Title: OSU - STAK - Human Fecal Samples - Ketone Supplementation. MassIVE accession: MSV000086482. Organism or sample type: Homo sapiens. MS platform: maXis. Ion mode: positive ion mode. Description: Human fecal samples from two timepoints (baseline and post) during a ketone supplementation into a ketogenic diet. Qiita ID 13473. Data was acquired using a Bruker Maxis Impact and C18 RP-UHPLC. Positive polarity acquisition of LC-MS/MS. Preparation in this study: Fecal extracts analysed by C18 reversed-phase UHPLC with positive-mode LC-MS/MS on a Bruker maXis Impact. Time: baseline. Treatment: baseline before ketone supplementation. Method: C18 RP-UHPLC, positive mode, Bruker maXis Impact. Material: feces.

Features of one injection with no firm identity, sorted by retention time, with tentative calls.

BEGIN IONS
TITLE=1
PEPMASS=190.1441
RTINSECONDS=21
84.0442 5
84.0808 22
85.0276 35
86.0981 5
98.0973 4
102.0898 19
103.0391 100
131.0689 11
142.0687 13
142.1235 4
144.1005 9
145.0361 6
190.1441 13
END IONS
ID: Tentatively [(2R)-4-ethoxy-2-hydroxy-4-oxobutyl]-trimethylazanium, CCOC(=O)CC(O)C[N+](C)(C)C (C9H20NO3, [M]+). (p = 0.67).
Chance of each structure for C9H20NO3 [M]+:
- [(2R)-4-ethoxy-2-hydroxy-4-oxobutyl]-trimethylazanium, CCOC(=O)CC(O)C[N+](C)(C)C: 0.67
- none of these: 0.33

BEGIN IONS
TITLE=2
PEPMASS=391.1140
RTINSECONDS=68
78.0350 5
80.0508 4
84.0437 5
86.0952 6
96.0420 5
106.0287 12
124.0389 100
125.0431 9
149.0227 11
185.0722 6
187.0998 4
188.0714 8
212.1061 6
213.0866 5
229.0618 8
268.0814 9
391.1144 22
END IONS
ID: Tentatively O=C(OC1C(O)C(O)C(OC(=O)c2cccnc2)C(O)C1O)c1cccnc1 or a related isomer (C18H18N2O8, [M+H]+). (p = 0.51).
Chance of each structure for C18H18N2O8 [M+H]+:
- O=C(OC1C(O)C(O)C(OC(=O)c2cccnc2)C(O)C1O)c1cccnc1: 0.14
- O=C(OCC1OC(OC(=O)c2cccnc2)C(O)C(O)C1O)c1cccnc1 (in silico): 0.05
- none of these: 0.81

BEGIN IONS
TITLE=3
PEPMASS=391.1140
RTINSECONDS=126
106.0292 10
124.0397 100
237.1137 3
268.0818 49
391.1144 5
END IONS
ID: Tentatively O=C(OC1C(O)C(O)C(OC(=O)c2cccnc2)C(O)C1O)c1cccnc1 or a related isomer (C18H18N2O8, [M+H]+). (p = 0.52).
Chance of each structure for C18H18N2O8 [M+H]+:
- O=C(OC1C(O)C(O)C(OC(=O)c2cccnc2)C(O)C1O)c1cccnc1: 0.11
- O=C(OCC1OC(OC(=O)c2cccnc2)C(O)C(O)C1O)c1cccnc1 (in silico): 0.05
- none of these: 0.84

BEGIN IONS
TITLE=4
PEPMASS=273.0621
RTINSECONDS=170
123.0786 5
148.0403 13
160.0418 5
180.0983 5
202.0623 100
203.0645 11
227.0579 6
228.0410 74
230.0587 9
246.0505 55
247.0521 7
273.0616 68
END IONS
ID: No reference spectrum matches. Formula: undetermined. Losses from the precursor: HCN to 246.0505, CH3NO to 228.0410.

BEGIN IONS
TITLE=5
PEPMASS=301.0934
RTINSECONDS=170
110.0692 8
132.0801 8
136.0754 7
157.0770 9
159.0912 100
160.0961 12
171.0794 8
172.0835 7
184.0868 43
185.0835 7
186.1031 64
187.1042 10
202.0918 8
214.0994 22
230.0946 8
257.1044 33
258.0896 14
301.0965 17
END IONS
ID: Tentatively 2-(7,8-dimethyl-2,4-dioxobenzo[g]pteridin-10-yl)acetic acid, Cc1cc2nc3c(=O)[nH]c(=O)nc-3n(CC(=O)O)c2cc1C (C14H12N4O4, [M+H]+). (p = 0.61).
Chance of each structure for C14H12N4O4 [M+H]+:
- 2-(7,8-dimethyl-2,4-dioxobenzo[g]pteridin-10-yl)acetic acid, Cc1cc2nc3c(=O)[nH]c(=O)nc-3n(CC(=O)O)c2cc1C: 0.61
- none of these: 0.39

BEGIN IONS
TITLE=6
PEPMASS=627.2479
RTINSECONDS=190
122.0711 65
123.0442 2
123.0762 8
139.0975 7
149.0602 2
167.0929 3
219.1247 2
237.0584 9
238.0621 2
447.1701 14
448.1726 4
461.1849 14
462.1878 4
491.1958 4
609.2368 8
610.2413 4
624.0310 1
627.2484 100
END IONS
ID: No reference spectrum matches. Formula candidates: C22H39N6O15+ 0.11; C34H35N4O8+ 0.09. Losses from the precursor: H2O to 609.2368. Low-mass fragments fit 139.0975 C6H11N4+, 122.0711 C6H8N3+.

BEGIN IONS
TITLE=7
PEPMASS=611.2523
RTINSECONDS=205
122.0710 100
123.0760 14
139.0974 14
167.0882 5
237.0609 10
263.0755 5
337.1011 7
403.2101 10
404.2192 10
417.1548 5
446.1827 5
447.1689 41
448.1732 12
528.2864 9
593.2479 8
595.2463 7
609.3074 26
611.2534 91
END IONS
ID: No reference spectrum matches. Formula: undetermined. Low-mass fragments fit 139.0974 C6H11N4+, 122.0710 C6H8N3+.

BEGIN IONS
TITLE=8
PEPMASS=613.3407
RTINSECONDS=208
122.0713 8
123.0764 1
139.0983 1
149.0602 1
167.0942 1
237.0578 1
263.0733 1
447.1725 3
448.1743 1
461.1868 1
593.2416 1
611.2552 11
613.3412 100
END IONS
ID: The ion is C26H54NaO14+. Another ion of the same compound would help confirm this.
